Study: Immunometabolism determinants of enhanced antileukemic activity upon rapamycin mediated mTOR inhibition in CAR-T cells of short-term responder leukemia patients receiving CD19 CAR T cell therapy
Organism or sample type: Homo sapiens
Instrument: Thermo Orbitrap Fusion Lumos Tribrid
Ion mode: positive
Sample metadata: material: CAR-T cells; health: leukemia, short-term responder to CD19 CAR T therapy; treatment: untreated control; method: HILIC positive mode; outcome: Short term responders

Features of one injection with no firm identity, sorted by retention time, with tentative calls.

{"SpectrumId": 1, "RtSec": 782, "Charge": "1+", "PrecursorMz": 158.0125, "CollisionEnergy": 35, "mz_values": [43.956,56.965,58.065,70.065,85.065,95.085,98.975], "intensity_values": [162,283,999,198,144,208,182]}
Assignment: Formula: undetermined. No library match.

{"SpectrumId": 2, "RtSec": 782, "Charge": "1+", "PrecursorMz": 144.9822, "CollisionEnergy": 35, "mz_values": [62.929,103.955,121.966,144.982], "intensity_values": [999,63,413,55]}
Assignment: Likely inorganic or metal-containing ion. (p = 0.80)

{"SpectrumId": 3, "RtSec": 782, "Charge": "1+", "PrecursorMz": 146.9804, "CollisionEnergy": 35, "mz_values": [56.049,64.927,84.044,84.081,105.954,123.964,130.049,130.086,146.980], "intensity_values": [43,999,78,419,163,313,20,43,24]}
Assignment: Likely inorganic or metal-containing ion. (p = 0.80)

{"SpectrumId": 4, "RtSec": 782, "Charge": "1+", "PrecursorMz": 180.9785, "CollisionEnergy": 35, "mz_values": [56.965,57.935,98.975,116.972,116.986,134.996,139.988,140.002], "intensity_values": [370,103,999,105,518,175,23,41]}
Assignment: Likely inorganic or metal-containing ion. (p = 0.80) The spectrum may be mixed.

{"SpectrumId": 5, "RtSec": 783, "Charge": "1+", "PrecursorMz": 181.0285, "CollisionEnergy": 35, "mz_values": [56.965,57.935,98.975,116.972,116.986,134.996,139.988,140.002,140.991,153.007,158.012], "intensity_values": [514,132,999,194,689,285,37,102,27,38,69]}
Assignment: Likely inorganic or metal-containing ion. (p = 0.80)

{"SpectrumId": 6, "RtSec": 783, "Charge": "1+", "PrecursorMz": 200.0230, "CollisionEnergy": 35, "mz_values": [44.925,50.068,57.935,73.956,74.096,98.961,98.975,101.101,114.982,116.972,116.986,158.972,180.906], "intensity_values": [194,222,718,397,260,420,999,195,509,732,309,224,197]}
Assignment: Likely inorganic or metal-containing ion. (p = 0.80)

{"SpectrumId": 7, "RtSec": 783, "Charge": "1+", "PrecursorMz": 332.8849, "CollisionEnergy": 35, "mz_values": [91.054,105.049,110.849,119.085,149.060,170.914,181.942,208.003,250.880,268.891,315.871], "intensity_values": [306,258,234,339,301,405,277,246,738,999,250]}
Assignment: Likely inorganic or metal-containing ion. This scan alone may not settle the call. (p = 0.78)

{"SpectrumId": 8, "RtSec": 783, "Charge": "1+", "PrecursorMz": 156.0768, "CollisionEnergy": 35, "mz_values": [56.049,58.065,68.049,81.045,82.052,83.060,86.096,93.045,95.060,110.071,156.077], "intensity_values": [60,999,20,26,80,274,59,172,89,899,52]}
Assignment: Likely histidine, NC(Cc1c[nH]cn1)C(=O)O (C6H9N3O2, [M+H]+). (p = 0.85) The spectrum may be mixed.
Assigned peaks: 56.049: C3H6N+; 58.065: C3H8N+; 83.060: C4H7N2+; 93.045: C5H5N2+; 95.060: C5H7N2+; 110.071: C5H8N3+ histidine immonium; 156.077: precursor
Chance of each structure for C6H9N3O2 [M+H]+: histidine, NC(Cc1c[nH]cn1)C(=O)O, p=85%; other, p=15%

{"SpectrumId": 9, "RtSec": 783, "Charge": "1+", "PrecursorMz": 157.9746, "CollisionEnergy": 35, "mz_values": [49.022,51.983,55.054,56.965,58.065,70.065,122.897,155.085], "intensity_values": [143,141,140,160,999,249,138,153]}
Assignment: Formula: undetermined. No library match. The spectrum may be mixed.

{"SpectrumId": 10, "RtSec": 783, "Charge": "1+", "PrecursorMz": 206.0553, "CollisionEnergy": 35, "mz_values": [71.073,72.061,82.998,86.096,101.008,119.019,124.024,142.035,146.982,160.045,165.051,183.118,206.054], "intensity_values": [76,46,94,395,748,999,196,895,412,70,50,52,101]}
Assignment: Tentative composition C5H14NNaO4P+.

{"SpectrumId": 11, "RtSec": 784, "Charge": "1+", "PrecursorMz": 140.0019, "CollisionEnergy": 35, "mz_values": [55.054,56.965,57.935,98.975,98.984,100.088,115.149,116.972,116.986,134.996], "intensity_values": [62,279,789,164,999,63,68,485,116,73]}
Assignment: Likely inorganic or metal-containing ion. (p = 0.80)

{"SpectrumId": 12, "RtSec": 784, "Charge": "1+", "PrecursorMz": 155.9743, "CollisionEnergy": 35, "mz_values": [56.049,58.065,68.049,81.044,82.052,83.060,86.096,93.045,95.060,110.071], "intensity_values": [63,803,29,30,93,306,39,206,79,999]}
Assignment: Formula: undetermined. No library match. The spectrum may be mixed.

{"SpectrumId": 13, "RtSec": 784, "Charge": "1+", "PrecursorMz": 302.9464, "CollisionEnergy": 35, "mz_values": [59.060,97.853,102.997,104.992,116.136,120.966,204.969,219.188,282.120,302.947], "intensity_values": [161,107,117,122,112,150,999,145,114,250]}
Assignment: Likely salt cluster ion: C3H7O10PNa3+. (p = 0.94)

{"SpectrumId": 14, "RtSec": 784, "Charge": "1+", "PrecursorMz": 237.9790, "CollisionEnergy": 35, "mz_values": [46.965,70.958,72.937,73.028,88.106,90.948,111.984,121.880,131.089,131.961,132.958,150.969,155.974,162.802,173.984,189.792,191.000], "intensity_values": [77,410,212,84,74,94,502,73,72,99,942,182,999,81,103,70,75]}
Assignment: Likely inorganic or metal-containing ion. (p = 0.80)

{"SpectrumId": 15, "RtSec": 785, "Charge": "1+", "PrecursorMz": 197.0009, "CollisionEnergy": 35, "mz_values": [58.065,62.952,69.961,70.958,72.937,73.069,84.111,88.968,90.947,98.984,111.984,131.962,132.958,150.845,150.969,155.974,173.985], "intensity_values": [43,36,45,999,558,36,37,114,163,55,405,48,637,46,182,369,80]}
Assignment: Likely inorganic or metal-containing ion. (p = 0.80)

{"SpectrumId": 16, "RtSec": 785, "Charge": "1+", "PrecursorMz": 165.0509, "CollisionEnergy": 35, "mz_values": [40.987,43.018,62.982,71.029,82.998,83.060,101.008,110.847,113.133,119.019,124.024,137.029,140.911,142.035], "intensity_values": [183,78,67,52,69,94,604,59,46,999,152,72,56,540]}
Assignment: Likely magnesium adduct ion: MgC6H9N2O2+. (p = 0.65)
